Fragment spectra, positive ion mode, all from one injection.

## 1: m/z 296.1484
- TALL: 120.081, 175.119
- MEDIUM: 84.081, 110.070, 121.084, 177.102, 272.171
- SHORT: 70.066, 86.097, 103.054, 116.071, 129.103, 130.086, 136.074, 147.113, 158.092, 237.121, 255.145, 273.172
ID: Likely formula C15H21NO5 ([M+H]+, ion C15H22NO5+). A better scan would help confirm this. RT 2.5 min.

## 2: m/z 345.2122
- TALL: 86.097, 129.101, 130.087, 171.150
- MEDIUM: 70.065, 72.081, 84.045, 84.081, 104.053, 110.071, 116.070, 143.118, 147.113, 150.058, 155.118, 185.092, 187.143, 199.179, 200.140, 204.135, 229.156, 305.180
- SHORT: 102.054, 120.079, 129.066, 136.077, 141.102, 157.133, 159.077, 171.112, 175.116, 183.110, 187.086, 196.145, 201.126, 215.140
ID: Likely formula C15H28N4O5 ([M+H]+, ion C15H29N4O5+). A better scan would help confirm this. RT 2.5 min.
Possible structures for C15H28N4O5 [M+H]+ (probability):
Asn-Leu-Val, CC(C)CC(NC(=O)C(N)CC(N)=O)C(=O)NC(C(=O)O)C(C)C (0.06)
Asn-Ile-Val, CCC(C)C(NC(=O)C(N)CC(N)=O)C(=O)NC(C(=O)O)C(C)C (0.06)
something else (0.88)

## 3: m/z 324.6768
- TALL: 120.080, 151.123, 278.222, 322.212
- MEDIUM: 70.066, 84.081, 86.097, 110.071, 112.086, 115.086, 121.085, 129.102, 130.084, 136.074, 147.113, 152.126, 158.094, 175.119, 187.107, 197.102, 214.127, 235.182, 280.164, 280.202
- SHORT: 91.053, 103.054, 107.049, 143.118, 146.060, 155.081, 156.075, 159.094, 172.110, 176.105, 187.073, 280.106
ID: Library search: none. No confident formula. Low-mass fragments fit 115.086 C5H11N2O+, 86.097 C5H12N+, 84.081 C5H10N+. Possible markers: 86.097 (leucine or isoleucine immonium), 84.081 (lysine or pipecolate immonium). RT 2.6 min.

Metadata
Sample origin: Mus musculus
Acquired on: maXis
Preparation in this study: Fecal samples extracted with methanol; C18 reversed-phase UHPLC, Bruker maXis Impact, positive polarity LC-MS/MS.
Extract: methanol
Method: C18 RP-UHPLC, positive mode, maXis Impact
Material: feces
Data set: SEED Mouse Fecal
Keywords: mouse, fecal, SEED
Repository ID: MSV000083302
